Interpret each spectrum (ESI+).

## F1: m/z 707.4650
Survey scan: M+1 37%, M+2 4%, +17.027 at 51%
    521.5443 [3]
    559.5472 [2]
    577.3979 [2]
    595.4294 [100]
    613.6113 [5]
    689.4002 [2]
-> Tentatively the lipid PA 35:3 (C38H69O8P, [M+Na]+). This ion alone may not settle the call. RT 2474 s. Energy setting: 35.

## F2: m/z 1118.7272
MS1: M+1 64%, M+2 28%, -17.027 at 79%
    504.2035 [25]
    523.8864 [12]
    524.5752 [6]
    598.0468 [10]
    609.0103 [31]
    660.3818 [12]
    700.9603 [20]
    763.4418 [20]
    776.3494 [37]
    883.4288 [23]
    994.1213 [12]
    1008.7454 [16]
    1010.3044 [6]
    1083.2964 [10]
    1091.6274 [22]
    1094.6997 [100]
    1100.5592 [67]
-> Ion formula probably C60H96N9O11+. This ion alone may not settle the call. Some main peaks are unassigned, so the spectrum may be mixed. RT 2471 s. Energy setting: 35.

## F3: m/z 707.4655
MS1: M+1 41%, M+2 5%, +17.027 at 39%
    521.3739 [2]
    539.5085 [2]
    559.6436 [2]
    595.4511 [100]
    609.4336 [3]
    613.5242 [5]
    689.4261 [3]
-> Tentatively the lipid PA 35:3 (C38H69O8P, [M+Na]+). This ion alone may not settle the call. RT 2475 s. Energy setting: 35.

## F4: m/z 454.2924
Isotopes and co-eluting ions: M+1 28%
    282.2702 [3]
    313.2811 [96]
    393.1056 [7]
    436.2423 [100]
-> Ion formula probably C21H45NO7P+. This scan alone may not settle the call. Some main peaks are unassigned, so the spectrum may be mixed. RT 2482 s. Energy setting: 35.

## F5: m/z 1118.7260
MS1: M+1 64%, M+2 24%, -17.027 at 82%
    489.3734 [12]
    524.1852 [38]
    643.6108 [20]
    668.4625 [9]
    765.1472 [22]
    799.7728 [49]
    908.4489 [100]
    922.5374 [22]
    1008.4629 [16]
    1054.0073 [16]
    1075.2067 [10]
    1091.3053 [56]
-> Ion formula probably C60H96N9O11+. This ion alone may not settle the call. Some main peaks are unassigned, so the spectrum may be mixed. RT 2473 s. Energy setting: 35.

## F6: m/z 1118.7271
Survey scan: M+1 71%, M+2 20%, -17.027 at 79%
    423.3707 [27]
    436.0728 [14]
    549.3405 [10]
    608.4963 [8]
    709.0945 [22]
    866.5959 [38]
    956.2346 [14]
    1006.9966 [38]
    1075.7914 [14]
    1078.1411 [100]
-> Ion formula probably C60H96N9O11+. This ion alone may not settle the call. Some main peaks are unassigned, so the spectrum may be mixed. RT 2486 s. Energy setting: 35.

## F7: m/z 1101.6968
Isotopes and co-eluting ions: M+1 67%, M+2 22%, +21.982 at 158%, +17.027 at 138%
    339.2379 [7]
    357.2852 [2]
    372.1339 [2]
    391.3324 [4]
    485.3129 [20]
    486.3116 [7]
    504.3330 [3]
    514.2342 [3]
    536.3665 [3]
    598.3022 [4]
    607.2698 [7]
    632.2184 [3]
    647.2616 [33]
    665.2377 [100] "C30H33N8O10+"
    745.3425 [5] "C40H49N4O10+"
    834.2870 [2]
    859.3488 [2]
    874.5079 [2]
    875.2546 [3]
    891.3827 [9]
    892.3503 [8]
    970.4526 [5]
    988.5593 [5]
    1043.4841 [18]
    1073.5088 [3]
    1083.5225 [32]
-> [M+H]+ of C60H92N8O11; a weak lead is Aureobasidin A, CCC(C)C1NC(=O)C2CCCN2C(=O)C(Cc2ccccc2)N(C)C(=O)C(Cc2ccccc2)NC(=O)C(C(C)C)N(C)C(=O)C(C(C)CC)OC(=O)C(C(C)(C)O)N(C)C(=O)C(CC(C)C)NC(=O)C(C(C)C)N(C)C1=O or something close to it. This scan alone may not settle the call. RT 2470 s. Energy setting: 35.
Candidates for C60H92N8O11 [M+H]+, with the chance of each: 0.52 Aureobasidin A, CCC(C)C1NC(=O)C2CCCN2C(=O)C(Cc2ccccc2)N(C)C(=O)C(Cc2ccccc2)NC(=O)C(C(C)C)N(C)C(=O)C(C(C)CC)OC(=O)C(C(C)(C)O)N(C)C(=O)C(CC(C)C)NC(=O)C(C(C)C)N(C)C1=O; 0.09 CCC(C)C1OC(=O)C(C(C)(C)O)N(C)C(=O)C(CC(C)C)NC(=O)C(C(C)C)N(C)C(=O)C(CC(C)C)NC(=O)C2CCCN2C(=O)C(Cc2ccccc2)N(C)C(=O)C(Cc2ccccc2)NC(=O)C(C(C)C)N(C)C1=O; 0.05 CCC(C)C1N=C(O)C2CCCN2C(=O)C(C(O)c2ccccc2)N(C)C(=O)C(Cc2ccccc2)N=C(O)C(C(C)C)N(C)C(=O)C(C(C)CC)OC(=O)C(C(C)C)N(C)C(=O)C(CC(C)C)N=C(O)C(C(C)C)N(C)C1=O; 0.04 CCC(C)C1NC(=O)C2CCCN2C(=O)C(Cc2ccccc2)N(C)C(=O)C(Cc2ccccc2)NC(=O)C(C(C)C)N(C)C(=O)C(C(C)CC)OC(=O)C(C(O)CC)N(C)C(=O)C(CC(C)C)NC(=O)C(C(C)C)N(C)C1=O; 0.03 CCC(C)C1NC(=O)C2CCCN2C(=O)C(Cc2ccccc2)N(C)C(=O)C(Cc2ccccc2)NC(=O)C(C(C)C)N(C)C(=O)C(C(C)CC)OC(=O)C(C(C)CO)N(C)C(=O)C(CC(C)C)NC(=O)C(C(C)C)N(C)C1=O; 0.27 none of these

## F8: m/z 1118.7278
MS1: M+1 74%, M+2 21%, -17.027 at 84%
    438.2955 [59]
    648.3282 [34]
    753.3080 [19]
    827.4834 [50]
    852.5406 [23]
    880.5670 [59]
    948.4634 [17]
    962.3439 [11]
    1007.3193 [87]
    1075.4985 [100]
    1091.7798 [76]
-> Ion formula probably C60H96N9O11+. This ion alone may not settle the call. Some main peaks are unassigned, so the spectrum may be mixed. RT 2481 s. Energy setting: 35.

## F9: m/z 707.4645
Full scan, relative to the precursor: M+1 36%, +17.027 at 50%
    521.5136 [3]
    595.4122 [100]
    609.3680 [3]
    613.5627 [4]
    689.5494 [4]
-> Tentatively the lipid PA 35:3 (C38H69O8P, [M+Na]+). This ion alone may not settle the call. RT 2477 s. Energy setting: 35.

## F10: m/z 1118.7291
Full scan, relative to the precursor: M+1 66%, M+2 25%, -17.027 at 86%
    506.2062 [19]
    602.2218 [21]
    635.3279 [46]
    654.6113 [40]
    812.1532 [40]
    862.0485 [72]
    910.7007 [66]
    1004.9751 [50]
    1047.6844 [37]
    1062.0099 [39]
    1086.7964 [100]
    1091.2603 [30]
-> Ion formula probably C60H96N9O11+. This ion alone may not settle the call. Some main peaks are unassigned, so the spectrum may be mixed. RT 2477 s. Energy setting: 35.

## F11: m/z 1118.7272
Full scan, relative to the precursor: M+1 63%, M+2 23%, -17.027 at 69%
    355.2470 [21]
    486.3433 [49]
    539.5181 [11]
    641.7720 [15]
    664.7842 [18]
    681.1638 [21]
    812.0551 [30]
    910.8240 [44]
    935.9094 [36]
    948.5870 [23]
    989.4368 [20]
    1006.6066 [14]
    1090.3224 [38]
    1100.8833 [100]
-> Ion formula probably C60H96N9O11+. This ion alone may not settle the call. Some main peaks are unassigned, so the spectrum may be mixed. RT 2487 s. Energy setting: 35.

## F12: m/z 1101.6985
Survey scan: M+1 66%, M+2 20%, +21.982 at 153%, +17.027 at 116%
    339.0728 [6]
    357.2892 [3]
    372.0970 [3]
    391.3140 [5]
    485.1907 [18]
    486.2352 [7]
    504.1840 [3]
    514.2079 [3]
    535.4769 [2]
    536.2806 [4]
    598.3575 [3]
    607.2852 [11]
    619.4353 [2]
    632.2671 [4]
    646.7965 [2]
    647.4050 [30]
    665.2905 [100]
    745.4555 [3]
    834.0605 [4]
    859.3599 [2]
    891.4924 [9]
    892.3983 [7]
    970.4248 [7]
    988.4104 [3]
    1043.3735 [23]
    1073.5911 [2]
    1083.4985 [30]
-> [M+H]+ of C60H92N8O11; a weak lead is Aureobasidin A, CCC(C)C1NC(=O)C2CCCN2C(=O)C(Cc2ccccc2)N(C)C(=O)C(Cc2ccccc2)NC(=O)C(C(C)C)N(C)C(=O)C(C(C)CC)OC(=O)C(C(C)(C)O)N(C)C(=O)C(CC(C)C)NC(=O)C(C(C)C)N(C)C1=O or something close to it. RT 2476 s. Energy setting: 35.
Candidates for C60H92N8O11 [M+H]+, with the chance of each: 0.57 Aureobasidin A, CCC(C)C1NC(=O)C2CCCN2C(=O)C(Cc2ccccc2)N(C)C(=O)C(Cc2ccccc2)NC(=O)C(C(C)C)N(C)C(=O)C(C(C)CC)OC(=O)C(C(C)(C)O)N(C)C(=O)C(CC(C)C)NC(=O)C(C(C)C)N(C)C1=O; 0.43 none of these

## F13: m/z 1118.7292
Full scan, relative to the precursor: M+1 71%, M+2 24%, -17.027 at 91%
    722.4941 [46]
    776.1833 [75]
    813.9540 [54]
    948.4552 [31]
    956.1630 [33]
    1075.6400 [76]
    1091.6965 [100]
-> Ion formula probably C60H96N9O11+. This ion alone may not settle the call. Some main peaks are unassigned, so the spectrum may be mixed. RT 2490 s. Energy setting: 35.

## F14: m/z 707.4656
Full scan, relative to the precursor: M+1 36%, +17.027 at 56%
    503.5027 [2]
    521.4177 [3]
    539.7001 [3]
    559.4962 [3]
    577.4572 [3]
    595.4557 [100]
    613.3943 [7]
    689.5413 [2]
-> Ion formula probably C38H69NaO8P+. This ion alone may not settle the call. RT 2471 s. Energy setting: 35.

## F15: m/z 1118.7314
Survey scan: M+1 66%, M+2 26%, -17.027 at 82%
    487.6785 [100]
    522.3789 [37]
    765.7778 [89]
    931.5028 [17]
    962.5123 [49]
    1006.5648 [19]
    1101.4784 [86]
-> Ion formula probably C60H96N9O11+. This ion alone may not settle the call. Some main peaks are unassigned, so the spectrum may be mixed. RT 2482 s. Energy setting: 35.

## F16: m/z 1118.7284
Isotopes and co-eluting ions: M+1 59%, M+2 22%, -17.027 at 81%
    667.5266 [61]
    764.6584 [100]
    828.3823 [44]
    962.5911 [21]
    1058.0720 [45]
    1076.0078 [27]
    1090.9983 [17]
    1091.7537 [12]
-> Ion formula probably C60H96N9O11+. This ion alone may not settle the call. RT 2479 s. Energy setting: 35.

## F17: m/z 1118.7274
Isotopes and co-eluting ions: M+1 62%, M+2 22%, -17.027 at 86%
    372.2996 [35]
    486.4717 [56]
    509.6561 [70]
    778.3987 [100]
    961.5302 [18]
    962.5385 [81] "C49H72N9O11+"
    998.3712 [88]
    1008.6772 [65]
    1021.4304 [12]
    1090.3176 [42]
-> Ion formula probably C60H96N9O11+. This ion alone may not settle the call. RT 2475 s. Energy setting: 35.

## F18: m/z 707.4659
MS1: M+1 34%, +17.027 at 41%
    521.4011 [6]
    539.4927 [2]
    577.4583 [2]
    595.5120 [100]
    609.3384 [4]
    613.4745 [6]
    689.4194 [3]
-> Ion formula probably C38H69NaO8P+. This ion alone may not settle the call. Some main peaks are unassigned, so the spectrum may be mixed. RT 2483 s. Energy setting: 35.

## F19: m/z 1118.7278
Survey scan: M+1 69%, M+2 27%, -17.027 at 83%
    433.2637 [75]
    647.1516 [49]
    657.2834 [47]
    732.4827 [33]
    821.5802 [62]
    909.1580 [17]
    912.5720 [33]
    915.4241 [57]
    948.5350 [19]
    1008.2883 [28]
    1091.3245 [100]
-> Ion formula probably C60H96N9O11+. This ion alone may not settle the call. RT 2484 s. Energy setting: 35.

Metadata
Study organism: Brassica oleracea var. capitata
Mass spectrometer: LTQ-FT (Thermo Fisher Scientific)
This injection: tissue: leaf; organism: Brassica oleracea var. capitata; cultivar: Satsuki Jouou
Dataset: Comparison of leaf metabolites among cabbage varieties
